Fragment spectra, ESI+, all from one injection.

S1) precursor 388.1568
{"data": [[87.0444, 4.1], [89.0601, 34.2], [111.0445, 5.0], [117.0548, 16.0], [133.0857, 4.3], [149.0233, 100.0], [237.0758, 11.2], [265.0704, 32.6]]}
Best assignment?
Low-mass fragments fit 117.0548 C5H9O3+, 89.0601 C4H9O2+. Eluted at 4.5 min.

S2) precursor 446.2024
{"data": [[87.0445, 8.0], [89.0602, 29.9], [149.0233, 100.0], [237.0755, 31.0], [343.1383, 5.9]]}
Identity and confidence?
Ranked ion formulas (unconfirmed): C20H32NO10+ (84% of fragment height). Top candidate: [M+NH4]+ of C20H28O10. Under C20H32NO10+: assigned ions: 343.1383 C16H23O8+, 237.0755 C12H13O5+, 149.0233 C8H5O3+, 89.0602 C4H9O2+, 87.0445 C4H7O2+. Eluted at 4.6 min.

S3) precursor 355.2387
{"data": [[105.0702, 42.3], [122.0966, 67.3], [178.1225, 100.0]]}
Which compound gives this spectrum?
Tentative composition C22H31N2O2+. Eluted at 4.6 min.
Peak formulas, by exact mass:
105.0702 C8H9+
122.0966 C8H12N+
178.1225 C11H16NO+

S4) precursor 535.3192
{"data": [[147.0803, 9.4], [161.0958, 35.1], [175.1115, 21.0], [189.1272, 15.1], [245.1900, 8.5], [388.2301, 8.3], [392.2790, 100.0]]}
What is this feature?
Ranked ion formulas (unconfirmed): C29H47N2O5S+ (98% of fragment height). Eluted at 4.7 min.

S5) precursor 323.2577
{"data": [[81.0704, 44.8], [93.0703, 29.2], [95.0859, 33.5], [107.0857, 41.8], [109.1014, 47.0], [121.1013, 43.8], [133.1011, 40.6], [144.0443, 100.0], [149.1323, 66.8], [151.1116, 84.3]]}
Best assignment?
Ion formula C20H35O3+; adduct and structure open. Eluted at 4.7 min.
Peak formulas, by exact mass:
81.0704 C6H9+
93.0703 C7H9+
95.0859 C7H11+
107.0857 C8H11+
109.1014 C8H13+
121.1013 C9H13+
133.1011 C10H13+
149.1323 C11H17+
151.1116 C10H15O+

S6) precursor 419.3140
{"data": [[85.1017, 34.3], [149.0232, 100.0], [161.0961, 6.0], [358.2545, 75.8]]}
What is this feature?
C26H43O4+; most likely C26H42O4 as [M+H]+. No structure assigned. Class: Benzene and substituted derivatives. Eluted at 4.8 min.
Candidates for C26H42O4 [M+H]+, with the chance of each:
Diisononyl phthalate, CC(C)CCCCCCOC(=O)c1ccccc1C(=O)OCCCCCCC(C)C (30%)
Bis(3,5,5-trimethylhexyl) phthalate, CC(CCOC(=O)c1ccccc1C(=O)OCCC(C)CC(C)(C)C)CC(C)(C)C (6%)
Dinonyl phthalate, CCCCCCCCCOC(=O)c1ccccc1C(=O)OCCCCCCCCC (5%)
something else (59%)
Peak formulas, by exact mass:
85.1017 C6H13+
149.0232 C8H5O3+
161.0961 C11H13O+

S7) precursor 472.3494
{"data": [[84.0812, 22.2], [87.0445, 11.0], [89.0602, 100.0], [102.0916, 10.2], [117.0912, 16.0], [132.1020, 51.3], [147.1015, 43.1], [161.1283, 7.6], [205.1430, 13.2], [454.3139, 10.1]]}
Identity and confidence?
Low-mass fragments fit 132.1020 C6H14NO2+, 117.0912 C6H13O2+, 102.0916 C5H12NO+, 89.0602 C4H9O2+, 87.0445 C4H7O2+, 84.0812 C5H10N+. Eluted at 4.8 min.

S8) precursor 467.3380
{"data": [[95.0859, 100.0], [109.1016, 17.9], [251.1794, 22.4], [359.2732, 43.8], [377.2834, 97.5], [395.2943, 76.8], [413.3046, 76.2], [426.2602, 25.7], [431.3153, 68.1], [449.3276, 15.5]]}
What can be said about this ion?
C27H47O6+; most likely C27H46O6 as [M+H]+. No structure assigned. Class: Steroids and steroid derivatives. Eluted at 4.8 min.
Peak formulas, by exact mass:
95.0859 C7H11+
109.1016 C8H13+
251.1794 C19H23+
377.2834 C27H37O+ (H10O5 lost)
395.2943 C27H39O2+ (H8O4 lost)
413.3046 C27H41O3+ (3 H2O lost)
431.3153 C27H43O4+ (2 H2O lost)
449.3276 C27H45O5+ (H2O lost)

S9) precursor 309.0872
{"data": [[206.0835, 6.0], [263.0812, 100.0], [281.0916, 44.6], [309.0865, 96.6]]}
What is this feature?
Likely Flazin, O=C(O)c1cc2c([nH]c3ccccc32)c(-c2ccc(CO)o2)n1 (C17H12N2O4, [M+H]+). Eluted at 4.9 min.
Candidates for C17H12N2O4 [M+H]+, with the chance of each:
Flazin, O=C(O)c1cc2c([nH]c3ccccc32)c(-c2ccc(CO)o2)n1 (76%)
something else (24%)
Peak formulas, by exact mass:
263.0812 C16H11N2O2+ (CH2O2 lost)
281.0916 C16H13N2O3+ (CO lost)
309.0865 C17H13N2O4+ (precursor)

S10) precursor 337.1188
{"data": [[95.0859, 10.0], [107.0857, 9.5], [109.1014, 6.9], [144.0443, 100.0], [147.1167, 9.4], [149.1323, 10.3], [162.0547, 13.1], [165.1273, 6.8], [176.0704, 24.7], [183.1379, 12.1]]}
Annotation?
Tentative composition C19H17N2O4+. Eluted at 4.9 min.
Peak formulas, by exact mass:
95.0859 C7H11+
107.0857 C8H11+
144.0443 C9H6NO+
162.0547 C9H8NO2+
176.0704 C10H10NO2+

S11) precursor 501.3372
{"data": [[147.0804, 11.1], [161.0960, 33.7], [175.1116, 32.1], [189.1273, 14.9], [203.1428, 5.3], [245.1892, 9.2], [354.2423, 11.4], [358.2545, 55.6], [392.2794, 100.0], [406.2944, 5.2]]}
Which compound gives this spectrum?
Ranked ion formulas (unconfirmed): C26H49N2O5S+ (95% of fragment height). Eluted at 4.9 min.

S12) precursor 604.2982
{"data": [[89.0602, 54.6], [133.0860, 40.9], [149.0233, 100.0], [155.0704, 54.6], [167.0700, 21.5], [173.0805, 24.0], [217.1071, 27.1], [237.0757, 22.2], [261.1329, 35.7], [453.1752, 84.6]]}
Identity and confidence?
C28H46NO13+; most likely C28H42O13 as [M+NH4]+. No structure assigned. Eluted at 4.9 min.
Peak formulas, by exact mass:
89.0602 C4H9O2+
133.0860 C6H13O3+
149.0233 C8H5O3+
155.0704 C8H11O3+
167.0700 C9H11O3+
173.0805 C8H13O4+
217.1071 C10H17O5+
237.0757 C12H13O5+
261.1329 C12H21O6+

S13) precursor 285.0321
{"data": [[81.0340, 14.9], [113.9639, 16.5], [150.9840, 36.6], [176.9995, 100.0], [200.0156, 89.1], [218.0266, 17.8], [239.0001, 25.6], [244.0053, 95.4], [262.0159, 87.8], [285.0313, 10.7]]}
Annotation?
Low-mass fragments fit 81.0340 C5H5O+. Eluted at 4.9 min.

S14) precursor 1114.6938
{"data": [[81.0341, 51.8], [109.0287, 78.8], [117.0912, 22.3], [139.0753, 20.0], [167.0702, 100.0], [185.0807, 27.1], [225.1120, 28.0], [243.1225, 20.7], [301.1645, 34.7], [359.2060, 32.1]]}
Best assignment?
Low-mass fragments fit 117.0912 C6H13O2+, 109.0287 C6H5O2+, 81.0341 C5H5O+. Eluted at 5.0 min.

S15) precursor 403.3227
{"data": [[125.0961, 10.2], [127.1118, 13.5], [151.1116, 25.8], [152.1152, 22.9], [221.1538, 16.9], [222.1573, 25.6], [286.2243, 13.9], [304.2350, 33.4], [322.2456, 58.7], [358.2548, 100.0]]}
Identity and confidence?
Low-mass fragments fit 127.1118 C8H15O+, 125.0961 C8H13O+. Eluted at 5.0 min.

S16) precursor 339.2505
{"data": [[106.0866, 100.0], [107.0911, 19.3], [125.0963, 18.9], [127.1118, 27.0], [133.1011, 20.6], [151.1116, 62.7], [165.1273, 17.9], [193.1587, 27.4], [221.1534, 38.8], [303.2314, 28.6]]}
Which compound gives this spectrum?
Low-mass fragments fit 133.1011 C10H13+, 127.1118 C8H15O+, 125.0963 C8H13O+, 106.0866 C4H12NO2+. Eluted at 5.0 min.

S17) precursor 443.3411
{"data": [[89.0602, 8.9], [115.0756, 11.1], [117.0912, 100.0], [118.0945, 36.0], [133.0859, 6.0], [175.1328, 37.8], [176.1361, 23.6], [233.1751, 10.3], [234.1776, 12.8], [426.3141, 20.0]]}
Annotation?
Tentatively PPG (7), CC(O)COC(C)COC(C)COC(C)COC(C)COC(C)COC(C)CO (C21H44O8, [M+NH4]+). Class: Organooxygen compounds. What was isolated is the M+1 isotope of that ion. Eluted at 5.0 min.

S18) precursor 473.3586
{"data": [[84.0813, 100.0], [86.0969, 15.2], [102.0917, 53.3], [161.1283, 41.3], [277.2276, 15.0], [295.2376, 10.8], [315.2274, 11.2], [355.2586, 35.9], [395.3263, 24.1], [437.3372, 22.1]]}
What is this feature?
C25H49N2O6+; most likely C25H48N2O6 as [M+H]+. No structure assigned. Eluted at 5.0 min.
Peak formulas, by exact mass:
84.0813 C5H10N+
86.0969 C5H12N+
102.0917 C5H12NO+
161.1283 C7H17N2O2+
295.2376 C17H31N2O2+
315.2274 C16H31N2O4+
355.2586 C19H35N2O4+
395.3263 C23H43N2O3+ (C2H6O3 lost)
437.3372 C25H45N2O4+ (2 H2O lost)

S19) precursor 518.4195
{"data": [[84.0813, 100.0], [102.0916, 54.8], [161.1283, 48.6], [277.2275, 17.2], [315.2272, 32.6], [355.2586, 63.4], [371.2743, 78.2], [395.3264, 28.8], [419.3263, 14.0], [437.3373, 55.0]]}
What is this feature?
Low-mass fragments fit 102.0916 C5H12NO+, 84.0813 C5H10N+. Eluted at 5.1 min.

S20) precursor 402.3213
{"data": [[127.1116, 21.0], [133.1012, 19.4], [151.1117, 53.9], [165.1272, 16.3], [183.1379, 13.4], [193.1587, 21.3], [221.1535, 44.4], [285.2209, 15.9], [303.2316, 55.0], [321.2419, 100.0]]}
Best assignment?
Ion formula C22H44NO5+; adduct and structure open. A better scan would help confirm this. Eluted at 5.1 min.
Peak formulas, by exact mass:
127.1116 C8H15O+
133.1012 C10H13+
151.1117 C10H15O+
165.1272 C11H17O+
183.1379 C11H19O2+
193.1587 C13H21O+
221.1535 C14H21O2+
285.2209 C20H29O+
303.2316 C20H31O2+ (C2H13NO3 lost)
321.2419 C20H33O3+ (C2H11NO2 lost)

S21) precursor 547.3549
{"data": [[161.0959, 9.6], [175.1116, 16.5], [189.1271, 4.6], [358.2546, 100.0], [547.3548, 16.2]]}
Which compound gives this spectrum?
Ranked ion formulas (unconfirmed): C31H51N2O4S+ (100% of fragment height). Eluted at 5.1 min.

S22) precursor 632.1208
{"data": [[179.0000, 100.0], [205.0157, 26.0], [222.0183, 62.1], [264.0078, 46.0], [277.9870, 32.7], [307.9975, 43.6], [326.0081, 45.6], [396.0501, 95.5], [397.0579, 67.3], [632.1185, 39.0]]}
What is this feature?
No annotation. Eluted at 5.2 min.

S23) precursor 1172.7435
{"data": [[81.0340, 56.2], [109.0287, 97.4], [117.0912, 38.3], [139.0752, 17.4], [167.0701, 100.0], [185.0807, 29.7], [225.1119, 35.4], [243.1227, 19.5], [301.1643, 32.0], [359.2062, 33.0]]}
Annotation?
Low-mass fragments fit 117.0912 C6H13O2+, 109.0287 C6H5O2+, 81.0340 C5H5O+. Eluted at 5.2 min.

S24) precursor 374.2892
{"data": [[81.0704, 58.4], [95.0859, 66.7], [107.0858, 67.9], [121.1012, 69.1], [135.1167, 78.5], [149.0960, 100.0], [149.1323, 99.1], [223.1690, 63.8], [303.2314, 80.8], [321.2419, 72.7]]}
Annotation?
Tentative composition C20H40NO5+. Eluted at 5.2 min.
Peak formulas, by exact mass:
81.0704 C6H9+
95.0859 C7H11+
107.0858 C8H11+
121.1012 C9H13+
135.1167 C10H15+
149.0960 C10H13O+
149.1323 C11H17+
303.2314 C20H31O2+ (H9NO3 lost)
321.2419 C20H33O3+ (2 H2O + NH3 lost)

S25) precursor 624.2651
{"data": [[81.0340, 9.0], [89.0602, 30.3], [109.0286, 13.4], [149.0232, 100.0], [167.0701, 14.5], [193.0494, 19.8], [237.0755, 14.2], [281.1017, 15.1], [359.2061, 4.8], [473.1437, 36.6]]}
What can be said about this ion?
C30H42NO13+; most likely C30H38O13 as [M+NH4]+. No structure assigned. Eluted at 5.3 min.
Peak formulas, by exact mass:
81.0340 C5H5O+
89.0602 C4H9O2+
109.0286 C6H5O2+
149.0232 C8H5O3+
167.0701 C9H11O3+
193.0494 C10H9O4+
237.0755 C12H13O5+
281.1017 C14H17O6+
359.2061 C18H31O7+

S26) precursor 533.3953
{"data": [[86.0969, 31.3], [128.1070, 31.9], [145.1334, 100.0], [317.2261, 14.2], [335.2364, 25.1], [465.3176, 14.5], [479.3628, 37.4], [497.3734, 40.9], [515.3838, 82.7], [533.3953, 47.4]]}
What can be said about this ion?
C31H53N2O5+; most likely C31H52N2O5 as [M+H]+. No structure assigned. Class: Steroids and steroid derivatives. Eluted at 5.3 min.
Candidates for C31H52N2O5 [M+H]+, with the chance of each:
CC(=O)NCCCCCNC(=O)CCC(C)C1CCC2C3C(=O)CC4CC(O)CCC4(C)C3CC(O)C12C (in silico) (19%)
something else (81%)
Peak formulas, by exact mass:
86.0969 C5H12N+
128.1070 C7H14NO+
145.1334 C7H17N2O+
479.3628 C31H47N2O2+ (3 H2O lost)
497.3734 C31H49N2O3+ (2 H2O lost)
515.3838 C31H51N2O4+ (H2O lost)
533.3953 C31H53N2O5+ (precursor)

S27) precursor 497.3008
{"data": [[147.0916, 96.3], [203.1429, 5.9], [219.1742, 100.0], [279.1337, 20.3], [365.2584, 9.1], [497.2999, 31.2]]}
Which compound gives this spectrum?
Tentative composition C29H41N2O5+. Eluted at 5.3 min.
Peak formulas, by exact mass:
147.0916 C9H11N2+
203.1429 C14H19O+
219.1742 C15H23O+
279.1337 C14H19N2O4+
365.2584 C24H33N2O+
497.2999 C29H41N2O5+ (precursor)

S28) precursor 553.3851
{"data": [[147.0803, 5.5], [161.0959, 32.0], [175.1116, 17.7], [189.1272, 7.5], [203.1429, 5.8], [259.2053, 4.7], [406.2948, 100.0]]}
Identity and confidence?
Ranked ion formulas (unconfirmed): C30H53N2O7+ (100% of fragment height). Under C30H53N2O7+: fragment formulas: 406.2948 C24H40NO4+, 259.2053 C18H27O+, 203.1429 C14H19O+, 189.1272 C13H17O+, 175.1116 C12H15O+, 161.0959 C11H13O+, 147.0803 C10H11O+. Eluted at 5.3 min.

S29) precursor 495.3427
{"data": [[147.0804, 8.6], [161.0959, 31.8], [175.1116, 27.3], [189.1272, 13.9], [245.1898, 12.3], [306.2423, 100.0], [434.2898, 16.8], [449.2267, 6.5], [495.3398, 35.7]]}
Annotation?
Ranked ion formulas (unconfirmed): C27H47N2O6+ (95% of fragment height). Eluted at 5.4 min.

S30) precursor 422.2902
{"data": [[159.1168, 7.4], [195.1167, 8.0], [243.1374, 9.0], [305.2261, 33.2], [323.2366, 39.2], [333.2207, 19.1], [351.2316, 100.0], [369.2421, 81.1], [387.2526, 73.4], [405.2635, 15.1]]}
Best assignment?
[M+NH4]+ of C24H36O5; a weak lead is 3a-7,12-diketo-cholanic-acid, CC(CCC(=O)O)C1CCC2C3C(=O)CC4CC(O)CCC4(C)C3CC(=O)C12C or something close to it. Class: Steroids and steroid derivatives. Eluted at 5.4 min.
Candidates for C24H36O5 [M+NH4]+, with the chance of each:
3a-7,12-diketo-cholanic-acid, CC(CCC(=O)O)C1CCC2C3C(=O)CC4CC(O)CCC4(C)C3CC(=O)C12C (46%)
something else (54%)
Peak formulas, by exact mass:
159.1168 C12H15+
195.1167 C15H15+
305.2261 C23H29+
323.2366 C23H31O+ (CH9NO4 lost)
333.2207 C24H29O+ (H11NO4 lost)
351.2316 C24H31O2+ (H9NO3 lost)
369.2421 C24H33O3+ (2 H2O + NH3 lost)
387.2526 C24H35O4+ (H2O + NH3 lost)
405.2635 C24H37O5+ (NH3 lost)

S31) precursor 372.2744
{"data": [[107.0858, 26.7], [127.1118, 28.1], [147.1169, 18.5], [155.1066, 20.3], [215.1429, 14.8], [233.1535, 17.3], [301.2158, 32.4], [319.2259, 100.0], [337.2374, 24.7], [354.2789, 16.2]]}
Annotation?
C20H38NO5+; most likely C20H34O5 as [M+NH4]+. No structure assigned. Eluted at 5.4 min.
Peak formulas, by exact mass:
107.0858 C8H11+
127.1118 C8H15O+
147.1169 C11H15+
155.1066 C9H15O2+
301.2158 C20H29O2+ (H9NO3 lost)
319.2259 C20H31O3+ (2 H2O + NH3 lost)
337.2374 C20H33O4+ (H2O + NH3 lost)

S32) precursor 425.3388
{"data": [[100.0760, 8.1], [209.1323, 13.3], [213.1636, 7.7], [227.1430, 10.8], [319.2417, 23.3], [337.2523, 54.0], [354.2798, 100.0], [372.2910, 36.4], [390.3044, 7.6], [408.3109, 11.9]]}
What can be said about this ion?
Tentatively CC(CCC(N)=O)C1CCC2C3C(O)CC4CC(O)CCC4(C)C3CC(O)C12C (C24H41NO4, [M+NH4]+). Eluted at 5.5 min.
Candidates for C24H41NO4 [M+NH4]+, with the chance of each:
CC(CCC(N)=O)C1CCC2C3C(O)CC4CC(O)CCC4(C)C3CC(O)C12C (57%)
something else (43%)
Peak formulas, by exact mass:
100.0760 C5H10NO+
209.1323 C16H17+
213.1636 C16H21+
227.1430 C16H19O+
354.2798 C24H36NO+ (H9NO3 lost)
372.2910 C24H38NO2+ (2 H2O + NH3 lost)
408.3109 C24H42NO4+ (NH3 lost)

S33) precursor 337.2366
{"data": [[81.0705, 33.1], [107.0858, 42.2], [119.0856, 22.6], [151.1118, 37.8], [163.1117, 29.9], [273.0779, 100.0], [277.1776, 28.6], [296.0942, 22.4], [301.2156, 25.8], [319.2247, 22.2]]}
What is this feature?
Ion formula C20H33O4+; adduct and structure open. Eluted at 5.5 min.
Peak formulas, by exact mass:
81.0705 C6H9+
107.0858 C8H11+
119.0856 C9H11+
151.1118 C10H15O+
163.1117 C11H15O+
301.2156 C20H29O2+ (2 H2O lost)

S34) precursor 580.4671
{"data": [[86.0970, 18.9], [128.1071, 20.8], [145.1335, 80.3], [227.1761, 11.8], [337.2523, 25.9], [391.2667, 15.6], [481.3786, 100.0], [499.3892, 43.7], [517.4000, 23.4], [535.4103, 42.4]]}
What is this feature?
C33H62N3O5+; most likely C33H58N2O5 as [M+NH4]+. No structure assigned. Class: Steroids and steroid derivatives. Eluted at 5.6 min.
Candidates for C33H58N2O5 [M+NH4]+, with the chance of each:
CCCC(=O)NCCCCCNC(=O)CCC(C)C1CCC2C3C(O)CC4CC(O)CCC4(C)C3CC(O)C12C (in silico) (15%)
something else (85%)
Peak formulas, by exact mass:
86.0970 C5H12N+
128.1071 C7H14NO+
145.1335 C7H17N2O+
227.1761 C12H23N2O2+
481.3786 C31H49N2O2+ (C2H13NO3 lost)
499.3892 C31H51N2O3+ (C2H11NO2 lost)
517.4000 C31H53N2O4+ (C2H9NO lost)
535.4103 C31H55N2O5+ (C2H7N lost)

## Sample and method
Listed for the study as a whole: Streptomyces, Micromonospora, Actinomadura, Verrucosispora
MS platform: Q Exactive
Preparation in this study: Strains grown 7 days in medium A1 at 30 C, broth extracted with EtOAc, dissolved in MeOH at 2 mg/mL; Vanquish UHPLC, Kinetex C18 column, Q Exactive positive mode DDA.
Study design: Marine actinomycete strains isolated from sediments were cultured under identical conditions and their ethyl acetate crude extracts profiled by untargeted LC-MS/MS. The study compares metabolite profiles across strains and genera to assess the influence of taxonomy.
This injection: material: bacterial culture crude extract; extract: ethyl acetate; time: 7 days; strain: PTE-020; method: Q Exactive, C18, positive mode; medium: medium A1
Data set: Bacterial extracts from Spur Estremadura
